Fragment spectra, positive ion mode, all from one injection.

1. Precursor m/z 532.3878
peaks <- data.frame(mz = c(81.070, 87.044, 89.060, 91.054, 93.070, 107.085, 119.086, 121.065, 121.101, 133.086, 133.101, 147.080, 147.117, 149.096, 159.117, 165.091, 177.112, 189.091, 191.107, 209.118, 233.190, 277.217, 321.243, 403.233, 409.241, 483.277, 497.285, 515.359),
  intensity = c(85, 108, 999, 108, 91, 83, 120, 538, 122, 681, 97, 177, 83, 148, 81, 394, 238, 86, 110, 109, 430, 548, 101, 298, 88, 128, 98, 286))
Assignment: [M+NH4]+ of C28H50O8, probably CC(C)(C)CC(C)(C)c1ccc(OCCOCCOCCOCCOCCOCCOCCO)cc1. Likely class: Benzene and substituted derivatives. Estimated probability 0.72. It comes off at 6.0 min.
Peaks: 81.070 C6H9+; 87.044 C4H7O2+; 91.054 C7H7+; 93.070 C7H9+; 107.085 C8H11+; 119.086 C9H11+; 121.065 C8H9O+; 121.101 C9H13+; 133.101 C10H13+; 147.080 C10H11O+; 147.117 C11H15+; 149.096 C10H13O+; 159.117 C12H15+; 165.091 C10H13O2+; 189.091 C12H13O2+; 191.107 C12H15O2+; 209.118 C12H17O3+; 233.190 C16H25O+; 277.217 C18H29O2+; 403.233 C20H35O8+; 515.359 C28H51O8+
Candidates for C28H50O8 [M+NH4]+, with the chance of each: CC(C)(C)CC(C)(C)c1ccc(OCCOCCOCCOCCOCCOCCOCCO)cc1: 72%; none of these: 28%

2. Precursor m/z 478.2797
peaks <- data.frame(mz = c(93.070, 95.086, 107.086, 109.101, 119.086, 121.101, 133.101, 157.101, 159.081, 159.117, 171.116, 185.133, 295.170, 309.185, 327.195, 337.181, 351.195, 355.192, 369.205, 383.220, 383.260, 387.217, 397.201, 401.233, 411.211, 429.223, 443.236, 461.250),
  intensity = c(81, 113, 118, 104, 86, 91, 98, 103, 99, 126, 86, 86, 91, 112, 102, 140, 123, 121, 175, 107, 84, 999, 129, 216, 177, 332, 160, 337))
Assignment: Tentative composition C26H40NO7+. Estimated probability 0.85. It comes off at 6.0 min.
Peaks: 93.070 C7H9+; 95.086 C7H11+; 107.086 C8H11+; 109.101 C8H13+; 119.086 C9H11+; 121.101 C9H13+; 133.101 C10H13+; 157.101 C12H13+; 159.081 C11H11O+; 159.117 C12H15+; 171.116 C13H15+; 185.133 C14H17+; 327.195 C21H27O3+; 351.195 C23H27O3+; 369.205 C23H29O4+; 383.260 C25H35O3+; 387.217 C23H31O5+; 397.201 C24H29O5+; 401.233 C24H33O5+
Candidates for C26H36O7 [M+NH4]+, with the chance of each: Hydrocortisone aceponate, CCC(=O)OC1(C(=O)COC(C)=O)CCC2C3CCC4=CC(=O)CCC4(C)C3C(O)CC21C: 23%; preaustinoid A1, C=C1C2(C)CC3C4(C)CCC(=O)OC(C)(C)C4CCC3(C)C1(C(=O)OC)C(=O)C(C)(O)C2=O: 5%; none of these: 72%

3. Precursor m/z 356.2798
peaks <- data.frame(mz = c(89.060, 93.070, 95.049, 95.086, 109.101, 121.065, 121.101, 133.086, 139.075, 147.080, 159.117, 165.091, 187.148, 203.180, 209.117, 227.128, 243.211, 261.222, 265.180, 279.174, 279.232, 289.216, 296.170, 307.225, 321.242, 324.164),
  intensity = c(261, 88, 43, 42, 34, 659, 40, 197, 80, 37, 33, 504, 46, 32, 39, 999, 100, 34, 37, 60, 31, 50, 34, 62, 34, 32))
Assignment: [M+NH4]+ of C20H34O4; best candidate, uncertain: CC(C)(C)CC(C)(C)c1ccc(OCCOCCOCCO)cc1. Estimated probability 0.61. It comes off at 6.0 min.
Peaks: 93.070 C7H9+; 95.049 C6H7O+; 95.086 C7H11+; 121.065 C8H9O+; 139.075 C8H11O2+; 165.091 C10H13O2+; 187.148 C14H19+; 227.128 C12H19O4+; 243.211 C18H27+; 289.216 C19H29O2+
Candidates for C20H34O4 [M+NH4]+, with the chance of each: CC(C)(C)CC(C)(C)c1ccc(OCCOCCOCCO)cc1: 61%; CCCCCC(C)(C)c1ccc(OCCOCCOCCO)cc1: 6%; none of these: 33%

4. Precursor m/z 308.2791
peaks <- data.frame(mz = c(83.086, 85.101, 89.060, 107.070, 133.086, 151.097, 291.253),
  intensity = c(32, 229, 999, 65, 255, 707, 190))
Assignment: [M+NH4]+ of C16H34O4; a weak lead is 2-[2-(2-decoxyethoxy)ethoxy]ethanol, CCCCCCCCCCOCCOCCOCCO or something close to it. Likely class: Organooxygen compounds. Estimated probability 0.56. It comes off at 6.0 min.
Peaks: 85.101 C6H13+; 107.070 C4H11O3+; 151.097 C6H15O4+; 291.253 C16H35O4+
Candidates for C16H34O4 [M+NH4]+, with the chance of each: 2-[2-(2-decoxyethoxy)ethoxy]ethanol, CCCCCCCCCCOCCOCCOCCO: 56%; 2-[2-[2-(8-methylnonoxy)ethoxy]ethoxy]ethanol, CC(C)CCCCCCCOCCOCCOCCO: 11%; none of these: 33%

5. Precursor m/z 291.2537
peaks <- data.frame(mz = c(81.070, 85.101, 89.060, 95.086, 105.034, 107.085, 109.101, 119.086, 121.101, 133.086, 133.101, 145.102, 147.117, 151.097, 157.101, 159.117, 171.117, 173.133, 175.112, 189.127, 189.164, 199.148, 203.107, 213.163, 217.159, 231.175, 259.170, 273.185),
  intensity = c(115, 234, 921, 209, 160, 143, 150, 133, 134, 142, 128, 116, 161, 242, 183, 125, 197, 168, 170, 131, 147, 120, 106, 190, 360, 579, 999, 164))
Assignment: Composition C16H35O4+; not identified further. It comes off at 6.0 min.

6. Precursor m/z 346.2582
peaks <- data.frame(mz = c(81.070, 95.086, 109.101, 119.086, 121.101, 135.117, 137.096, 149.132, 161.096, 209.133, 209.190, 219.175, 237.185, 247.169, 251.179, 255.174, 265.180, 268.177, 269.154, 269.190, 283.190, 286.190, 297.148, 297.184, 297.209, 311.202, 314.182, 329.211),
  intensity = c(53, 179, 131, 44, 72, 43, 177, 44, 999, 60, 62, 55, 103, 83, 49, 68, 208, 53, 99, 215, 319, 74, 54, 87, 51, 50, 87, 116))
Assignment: Fragments with one fitting formula: 137.096 C9H13O+, 121.101 C9H13+, 109.101 C8H13+, 95.086 C7H11+, 81.070 C6H9+. Ranked ion formulas (unconfirmed): C18H36NO5+ (score 0.23, explains 63%). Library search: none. It comes off at 6.0 min.

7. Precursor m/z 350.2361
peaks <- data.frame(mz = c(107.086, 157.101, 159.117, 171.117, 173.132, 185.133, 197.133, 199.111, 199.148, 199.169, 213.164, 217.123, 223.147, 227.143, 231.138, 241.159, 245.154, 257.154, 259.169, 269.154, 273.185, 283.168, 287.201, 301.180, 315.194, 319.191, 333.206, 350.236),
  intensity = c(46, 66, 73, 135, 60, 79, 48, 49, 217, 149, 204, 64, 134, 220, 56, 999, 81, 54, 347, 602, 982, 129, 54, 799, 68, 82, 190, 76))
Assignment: Fragments with one fitting formula: 173.132 C13H17+, 171.117 C13H15+, 159.117 C12H15+, 157.101 C12H13+. No formula scored well. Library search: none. It comes off at 6.0 min.

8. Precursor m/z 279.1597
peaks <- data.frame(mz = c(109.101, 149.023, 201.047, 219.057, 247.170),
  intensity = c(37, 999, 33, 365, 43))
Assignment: [M+H]+ of C16H22O4; probably Dibutyl phthalate, CCCCOC(=O)c1ccccc1C(=O)OCCCC or a near isomer. Likely class: Benzene and substituted derivatives. Estimated probability 0.78. It comes off at 6.1 min.
Peaks: 149.023 C8H5O3+
Candidates for C16H22O4 [M+H]+, with the chance of each: Dibutyl phthalate, CCCCOC(=O)c1ccccc1C(=O)OCCCC: 78%; Diisobutyl phthalate, CC(C)COC(=O)c1ccccc1C(=O)OCC(C)C: 6%; none of these: 16%

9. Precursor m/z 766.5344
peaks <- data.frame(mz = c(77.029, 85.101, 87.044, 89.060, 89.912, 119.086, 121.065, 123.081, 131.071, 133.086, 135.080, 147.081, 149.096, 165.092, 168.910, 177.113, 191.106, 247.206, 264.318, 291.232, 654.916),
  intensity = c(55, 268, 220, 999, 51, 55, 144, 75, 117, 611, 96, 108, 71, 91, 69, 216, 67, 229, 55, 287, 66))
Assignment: [M+NH4]+ of C39H72O13; a weak lead is CCCCCCCCCc1ccc(OCCOCCOCCOCCOCCOCCOCCOCCOCCOCCOCCOCCO)cc1 or something close to it. Estimated probability 0.52. It comes off at 6.1 min.
Peaks: 85.101 C6H13+; 87.044 C4H7O2+; 89.060 C4H9O2+; 119.086 C9H11+; 121.065 C8H9O+; 123.081 C8H11O+; 131.071 C6H11O3+; 133.086 C6H13O3+; 135.080 C9H11O+; 147.081 C10H11O+; 149.096 C10H13O+; 165.092 C10H13O2+; 177.113 C8H17O4+; 191.106 C12H15O2+; 247.206 C17H27O+; 291.232 C19H31O2+
Candidates for C39H72O13 [M+NH4]+, with the chance of each: CCCCCCCCCc1ccc(OCCOCCOCCOCCOCCOCCOCCOCCOCCOCCOCCOCCO)cc1: 33%; CCCCCCC(C)(C)c1ccc(OCCOCCOCCOCCOCCOCCOCCOCCOCCOCCOCCOCCO)cc1: 4%; none of these: 63%

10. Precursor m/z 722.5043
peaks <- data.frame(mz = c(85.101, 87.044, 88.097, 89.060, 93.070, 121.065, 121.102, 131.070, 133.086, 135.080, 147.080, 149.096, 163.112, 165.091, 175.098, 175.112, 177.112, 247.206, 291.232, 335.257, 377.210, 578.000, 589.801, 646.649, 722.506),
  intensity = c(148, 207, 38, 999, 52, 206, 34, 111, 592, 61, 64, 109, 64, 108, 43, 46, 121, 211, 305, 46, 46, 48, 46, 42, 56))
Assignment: [M+NH4]+ of C37H68O12; a weak lead is CCCCCCCCCc1ccc(OCCOCCOCCOCCOCCOCCOCCOCCOCCOCCOCCO)cc1 or something close to it. Likely class: Phenol ethers. Estimated probability 0.52. It comes off at 6.1 min.
Peaks: 85.101 C6H13+; 87.044 C4H7O2+; 89.060 C4H9O2+; 93.070 C7H9+; 121.065 C8H9O+; 131.070 C6H11O3+; 133.086 C6H13O3+; 135.080 C9H11O+; 147.080 C10H11O+; 149.096 C10H13O+; 163.112 C11H15O+; 165.091 C10H13O2+; 175.112 C12H15O+; 177.112 C8H17O4+; 247.206 C17H27O+; 291.232 C19H31O2+; 335.257 C21H35O3+; 377.210 C25H29O3+; 722.506 precursor
Candidates for C37H68O12 [M+NH4]+, with the chance of each: CCCCCCCCCc1ccc(OCCOCCOCCOCCOCCOCCOCCOCCOCCOCCOCCO)cc1: 37%; CCCCCCC(C)(C)c1ccc(OCCOCCOCCOCCOCCOCCOCCOCCOCCOCCOCCO)cc1: 11%; CCC(C)CCC(CC)c1ccc(OCCOCCOCCOCCOCCOCCOCCOCCOCCOCCOCCO)cc1: 6%; none of these: 46%

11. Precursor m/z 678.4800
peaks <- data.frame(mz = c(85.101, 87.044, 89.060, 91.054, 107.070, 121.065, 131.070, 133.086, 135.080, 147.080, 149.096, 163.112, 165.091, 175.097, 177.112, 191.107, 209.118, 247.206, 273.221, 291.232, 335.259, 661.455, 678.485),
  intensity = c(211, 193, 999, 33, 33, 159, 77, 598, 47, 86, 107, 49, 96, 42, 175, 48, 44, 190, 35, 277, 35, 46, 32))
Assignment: [M+NH4]+ of C35H64O11; a weak lead is CCCCCCCCCc1ccc(OCCOCCOCCOCCOCCOCCOCCOCCOCCOCCO)cc1 or something close to it. Likely class: Phenol ethers. Estimated probability 0.52. It comes off at 6.1 min.
Peaks: 85.101 C6H13+; 87.044 C4H7O2+; 89.060 C4H9O2+; 121.065 C8H9O+; 131.070 C6H11O3+; 133.086 C6H13O3+; 135.080 C9H11O+; 147.080 C10H11O+; 149.096 C10H13O+; 163.112 C11H15O+; 165.091 C10H13O2+; 175.097 C8H15O4+; 177.112 C8H17O4+; 191.107 C12H15O2+; 209.118 C12H17O3+; 247.206 C17H27O+; 291.232 C19H31O2+; 661.455 C35H65O11+; 678.485 precursor
Candidates for C35H64O11 [M+NH4]+, with the chance of each: CCCCCCCCCc1ccc(OCCOCCOCCOCCOCCOCCOCCOCCOCCOCCO)cc1: 18%; CCCCCCC(C)(C)c1ccc(OCCOCCOCCOCCOCCOCCOCCOCCOCCOCCO)cc1: 14%; CC(C)CC(C)CC(C)c1ccc(OCCOCCOCCOCCOCCOCCOCCOCCOCCOCCO)cc1: 6%; none of these: 62%

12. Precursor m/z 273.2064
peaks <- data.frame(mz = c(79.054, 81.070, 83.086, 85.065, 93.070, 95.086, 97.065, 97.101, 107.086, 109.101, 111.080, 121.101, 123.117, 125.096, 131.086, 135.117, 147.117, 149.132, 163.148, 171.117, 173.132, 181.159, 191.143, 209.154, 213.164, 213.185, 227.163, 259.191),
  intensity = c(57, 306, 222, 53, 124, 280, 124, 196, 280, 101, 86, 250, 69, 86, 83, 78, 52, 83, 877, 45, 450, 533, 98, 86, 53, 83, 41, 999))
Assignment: C15H29O4+; most likely C15H28O4 as [M+H]+. No structure assigned. Likely class: Fatty Acyls. Estimated probability 0.99. It comes off at 6.1 min.
Peaks: 79.054 C6H7+; 81.070 C6H9+; 83.086 C6H11+; 85.065 C5H9O+; 93.070 C7H9+; 95.086 C7H11+; 97.065 C6H9O+; 97.101 C7H13+; 107.086 C8H11+; 109.101 C8H13+; 111.080 C7H11O+; 121.101 C9H13+; 123.117 C9H15+; 125.096 C8H13O+; 131.086 C10H11+; 135.117 C10H15+; 147.117 C11H15+; 149.132 C11H17+; 163.148 C12H19+; 171.117 C13H15+; 173.132 C13H17+; 181.159 C12H21O+; 191.143 C13H19O+; 209.154 C13H21O2+; 213.185 C13H25O2+; 227.163 C13H23O3+; 259.191 C14H27O4+
Candidates for C15H28O4 [M+H]+, with the chance of each: Dimethyl brassylate, COC(=O)CCCCCCCCCCCC(=O)OC: 15%; none of these: 85%

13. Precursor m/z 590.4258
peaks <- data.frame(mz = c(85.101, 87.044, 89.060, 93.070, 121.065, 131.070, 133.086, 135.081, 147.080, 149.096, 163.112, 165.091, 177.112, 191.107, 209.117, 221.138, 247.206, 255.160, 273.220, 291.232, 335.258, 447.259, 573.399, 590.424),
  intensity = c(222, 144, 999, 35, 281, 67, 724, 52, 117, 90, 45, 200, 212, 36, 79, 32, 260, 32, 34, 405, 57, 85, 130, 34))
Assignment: [M+NH4]+ of C31H56O9; a weak lead is CCCCCCCCCc1ccc(OCCOCCOCCOCCOCCOCCOCCOCCO)cc1 or something close to it. Likely class: Phenol ethers. Estimated probability 0.52. It comes off at 6.1 min.
Peaks: 85.101 C6H13+; 87.044 C4H7O2+; 121.065 C8H9O+; 131.070 C6H11O3+; 135.081 C9H11O+; 147.080 C10H11O+; 149.096 C10H13O+; 163.112 C11H15O+; 165.091 C10H13O2+; 209.117 C12H17O3+; 247.206 C17H27O+; 291.232 C19H31O2+; 447.259 C22H39O9+; 573.399 C31H57O9+; 590.424 precursor
Candidates for C31H56O9 [M+NH4]+, with the chance of each: CCCCCCCCCc1ccc(OCCOCCOCCOCCOCCOCCOCCOCCO)cc1: 30%; CCCCCCC(C)(C)c1ccc(OCCOCCOCCOCCOCCOCCOCCOCCO)cc1: 20%; none of these: 50%

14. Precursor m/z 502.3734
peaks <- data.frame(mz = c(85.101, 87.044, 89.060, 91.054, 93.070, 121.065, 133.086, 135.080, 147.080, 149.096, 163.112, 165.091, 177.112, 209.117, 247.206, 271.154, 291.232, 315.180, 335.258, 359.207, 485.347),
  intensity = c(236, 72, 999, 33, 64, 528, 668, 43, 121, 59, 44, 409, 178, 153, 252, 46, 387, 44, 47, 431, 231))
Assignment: [M+NH4]+ of C27H48O7; a weak lead is CCCCCCCCCc1ccc(OCCOCCOCCOCCOCCOCCO)cc1 or something close to it. Likely class: Benzene and substituted derivatives. Estimated probability 0.51. It comes off at 6.1 min.
Peaks: 85.101 C6H13+; 87.044 C4H7O2+; 93.070 C7H9+; 121.065 C8H9O+; 135.080 C9H11O+; 147.080 C10H11O+; 149.096 C10H13O+; 163.112 C11H15O+; 165.091 C10H13O2+; 209.117 C12H17O3+; 247.206 C17H27O+; 271.154 C14H23O5+; 315.180 C16H27O6+; 359.207 C18H31O7+; 485.347 C27H49O7+
Candidates for C27H48O7 [M+NH4]+, with the chance of each: CCCCCCC(C)(C)c1ccc(OCCOCCOCCOCCOCCOCCO)cc1: 21%; CCCCCCCCCc1ccc(OCCOCCOCCOCCOCCOCCO)cc1: 14%; none of these: 65%

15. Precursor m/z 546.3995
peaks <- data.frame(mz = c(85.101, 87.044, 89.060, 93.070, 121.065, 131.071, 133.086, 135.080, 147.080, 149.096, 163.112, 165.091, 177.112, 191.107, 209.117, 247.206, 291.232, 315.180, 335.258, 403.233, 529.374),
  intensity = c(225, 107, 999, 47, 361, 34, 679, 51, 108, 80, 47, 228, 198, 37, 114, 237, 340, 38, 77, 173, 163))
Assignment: [M+NH4]+ of C29H52O8; a weak lead is CCCCCCCCCc1ccc(OCCOCCOCCOCCOCCOCCOCCO)cc1 or something close to it. Likely class: Benzene and substituted derivatives. Estimated probability 0.52. It comes off at 6.1 min.
Peaks: 85.101 C6H13+; 87.044 C4H7O2+; 93.070 C7H9+; 121.065 C8H9O+; 135.080 C9H11O+; 147.080 C10H11O+; 149.096 C10H13O+; 163.112 C11H15O+; 165.091 C10H13O2+; 209.117 C12H17O3+; 247.206 C17H27O+; 291.232 C19H31O2+; 403.233 C20H35O8+; 529.374 C29H53O8+
Candidates for C29H52O8 [M+NH4]+, with the chance of each: CCCCCCCCCc1ccc(OCCOCCOCCOCCOCCOCCOCCO)cc1: 22%; CCCCCCC(C)(C)c1ccc(OCCOCCOCCOCCOCCOCCOCCO)cc1: 18%; none of these: 60%

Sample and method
Source given for the study: environmental samples
Mass spectrometer: Q Exactive
Material: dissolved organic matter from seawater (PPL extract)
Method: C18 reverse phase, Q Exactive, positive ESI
Setting: Station M
Extract: solid phase extraction (PPL), methanol
Dataset: Lab ETNP 2017 and 2018
Tags: DOM, marine metabolomes
